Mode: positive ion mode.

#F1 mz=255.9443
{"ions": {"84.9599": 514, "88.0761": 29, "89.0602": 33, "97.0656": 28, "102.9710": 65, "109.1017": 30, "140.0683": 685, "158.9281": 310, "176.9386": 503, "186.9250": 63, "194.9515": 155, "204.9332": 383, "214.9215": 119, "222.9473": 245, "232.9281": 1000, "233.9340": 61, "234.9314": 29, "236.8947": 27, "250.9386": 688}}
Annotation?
Reads as inorganic or metal-containing ion. Estimated probability 0.80. Eluted at 154 s.

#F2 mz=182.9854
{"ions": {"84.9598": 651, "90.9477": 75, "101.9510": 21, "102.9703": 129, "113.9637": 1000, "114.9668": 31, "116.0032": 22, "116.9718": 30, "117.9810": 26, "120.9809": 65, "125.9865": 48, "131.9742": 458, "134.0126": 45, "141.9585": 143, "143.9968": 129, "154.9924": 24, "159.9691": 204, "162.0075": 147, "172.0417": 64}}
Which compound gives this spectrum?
Reads as inorganic or metal-containing ion. Estimated probability 0.80. Eluted at 154 s.

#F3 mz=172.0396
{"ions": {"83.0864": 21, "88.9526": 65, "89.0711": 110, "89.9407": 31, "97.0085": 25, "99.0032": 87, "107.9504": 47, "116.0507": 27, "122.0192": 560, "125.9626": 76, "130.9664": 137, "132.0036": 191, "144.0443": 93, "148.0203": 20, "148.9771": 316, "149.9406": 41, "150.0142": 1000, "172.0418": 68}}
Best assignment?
Tentative composition C10H6NO2+. This spectrum alone may not be enough to confirm it. Some main peaks are unassigned, so the spectrum may be mixed. Eluted at 156 s.

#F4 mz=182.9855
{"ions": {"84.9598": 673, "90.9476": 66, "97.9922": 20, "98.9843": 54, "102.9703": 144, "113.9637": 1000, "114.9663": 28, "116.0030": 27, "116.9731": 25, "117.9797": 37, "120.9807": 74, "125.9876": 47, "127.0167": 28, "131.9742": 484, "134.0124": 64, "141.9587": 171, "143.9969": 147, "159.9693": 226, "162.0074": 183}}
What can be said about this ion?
Reads as inorganic or metal-containing ion. Estimated probability 0.80. Eluted at 160 s.

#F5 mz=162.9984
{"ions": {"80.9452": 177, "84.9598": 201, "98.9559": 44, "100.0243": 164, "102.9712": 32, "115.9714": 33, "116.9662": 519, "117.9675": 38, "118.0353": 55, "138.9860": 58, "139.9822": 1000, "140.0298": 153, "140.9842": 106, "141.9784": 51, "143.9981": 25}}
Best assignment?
Reads as inorganic or metal-containing ion. Estimated probability 0.80. Eluted at 159 s.

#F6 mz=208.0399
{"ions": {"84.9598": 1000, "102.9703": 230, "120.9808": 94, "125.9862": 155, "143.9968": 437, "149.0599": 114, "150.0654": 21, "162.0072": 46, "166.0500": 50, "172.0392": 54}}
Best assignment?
Probably not a sample metabolite as such: calcium adduct ion, CaC7H10N3O2+. Estimated probability 0.80. Eluted at 151 s.

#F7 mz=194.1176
{"ions": {"89.0598": 18, "107.0491": [34, "C7H7O+ (C4H9NO lost)"], "109.9589": 17, "113.9637": 89, "131.9741": 54, "135.0440": [536, "C8H7O2+ (C3H9N lost)"], "136.0475": 53, "149.9616": 11, "150.0551": [41, "C8H8NO2+ (C3H8 lost)"], "172.9780": 13, "178.0498": 42, "194.1175": [1000, "C11H16NO2+ (precursor)"]}}
Best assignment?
Tentative composition C11H16NO2+. Estimated probability 0.79. Eluted at 153 s.

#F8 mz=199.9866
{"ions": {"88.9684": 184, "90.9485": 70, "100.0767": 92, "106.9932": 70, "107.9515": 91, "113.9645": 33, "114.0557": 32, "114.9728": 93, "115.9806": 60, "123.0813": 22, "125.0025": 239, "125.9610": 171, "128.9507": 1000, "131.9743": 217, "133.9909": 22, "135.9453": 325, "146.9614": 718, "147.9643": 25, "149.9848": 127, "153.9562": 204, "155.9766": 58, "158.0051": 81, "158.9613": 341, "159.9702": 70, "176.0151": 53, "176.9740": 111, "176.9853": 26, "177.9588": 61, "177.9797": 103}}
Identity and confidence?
Reads as inorganic or metal-containing ion. Estimated probability 0.80. Eluted at 157 s.

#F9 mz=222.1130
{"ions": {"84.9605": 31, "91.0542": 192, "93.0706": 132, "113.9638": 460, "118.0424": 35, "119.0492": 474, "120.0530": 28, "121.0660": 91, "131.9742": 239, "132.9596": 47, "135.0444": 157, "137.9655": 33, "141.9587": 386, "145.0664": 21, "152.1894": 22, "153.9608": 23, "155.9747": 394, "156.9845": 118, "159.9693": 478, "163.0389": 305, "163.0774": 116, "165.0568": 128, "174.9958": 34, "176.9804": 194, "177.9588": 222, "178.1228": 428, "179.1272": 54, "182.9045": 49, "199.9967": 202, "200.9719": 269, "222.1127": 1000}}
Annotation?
Tentative composition C12H16NO3+. Some main peaks are unassigned, so the spectrum may be mixed. Eluted at 155 s.

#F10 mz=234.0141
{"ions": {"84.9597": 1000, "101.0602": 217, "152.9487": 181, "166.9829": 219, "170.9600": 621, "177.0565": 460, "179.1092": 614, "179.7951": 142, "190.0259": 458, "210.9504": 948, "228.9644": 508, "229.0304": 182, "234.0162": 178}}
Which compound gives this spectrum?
Reads as inorganic or metal-containing ion. Estimated probability 0.65. Eluted at 156 s.

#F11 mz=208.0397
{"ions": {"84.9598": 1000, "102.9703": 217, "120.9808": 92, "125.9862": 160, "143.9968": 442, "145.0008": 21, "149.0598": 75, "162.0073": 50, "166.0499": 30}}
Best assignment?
Probably not a sample metabolite as such: calcium adduct ion, CaC7H10N3O2+. Estimated probability 0.80. Eluted at 158 s.

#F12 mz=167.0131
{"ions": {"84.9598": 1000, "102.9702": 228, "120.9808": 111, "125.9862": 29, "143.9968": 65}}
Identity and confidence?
Reads as inorganic or metal-containing ion. Estimated probability 0.80. Eluted at 159 s.

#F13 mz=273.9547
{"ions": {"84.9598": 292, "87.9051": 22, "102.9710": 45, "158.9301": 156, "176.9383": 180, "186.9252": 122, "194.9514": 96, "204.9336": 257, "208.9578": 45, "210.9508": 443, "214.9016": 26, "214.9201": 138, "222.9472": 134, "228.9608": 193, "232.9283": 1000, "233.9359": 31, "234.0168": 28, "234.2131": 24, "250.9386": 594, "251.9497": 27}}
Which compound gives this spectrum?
Reads as inorganic or metal-containing ion. Estimated probability 0.80. Eluted at 158 s.

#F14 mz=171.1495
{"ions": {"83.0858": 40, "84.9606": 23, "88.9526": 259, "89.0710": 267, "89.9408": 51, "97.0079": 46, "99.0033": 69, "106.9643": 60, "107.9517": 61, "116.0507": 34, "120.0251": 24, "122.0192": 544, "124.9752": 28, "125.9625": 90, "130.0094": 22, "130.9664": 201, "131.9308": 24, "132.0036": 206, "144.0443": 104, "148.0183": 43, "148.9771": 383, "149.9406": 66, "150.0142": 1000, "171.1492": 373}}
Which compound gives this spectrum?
Tentative composition C9H19N2O+. This spectrum alone may not be enough to confirm it. Some main peaks are unassigned, so the spectrum may be mixed. Eluted at 156 s.

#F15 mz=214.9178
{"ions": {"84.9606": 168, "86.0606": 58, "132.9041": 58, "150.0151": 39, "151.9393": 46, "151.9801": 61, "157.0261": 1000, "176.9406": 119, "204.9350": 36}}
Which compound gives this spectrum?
Reads as inorganic or metal-containing ion. Estimated probability 0.80. Eluted at 158 s.

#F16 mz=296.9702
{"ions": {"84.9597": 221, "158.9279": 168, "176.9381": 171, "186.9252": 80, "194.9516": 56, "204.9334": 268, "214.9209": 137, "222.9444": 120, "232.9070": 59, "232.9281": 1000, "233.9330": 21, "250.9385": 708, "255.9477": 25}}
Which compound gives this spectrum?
Reads as inorganic or metal-containing ion. Estimated probability 0.80. Eluted at 155 s.

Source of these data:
Organisms in the study include: Zea mays, Bacillus subtilis
Mass spectrometer: Q-Exactive
Preparation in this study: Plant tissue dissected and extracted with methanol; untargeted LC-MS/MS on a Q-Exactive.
This injection: extract: methanol
Title: Corn-Bacillus Interaction V
Keywords: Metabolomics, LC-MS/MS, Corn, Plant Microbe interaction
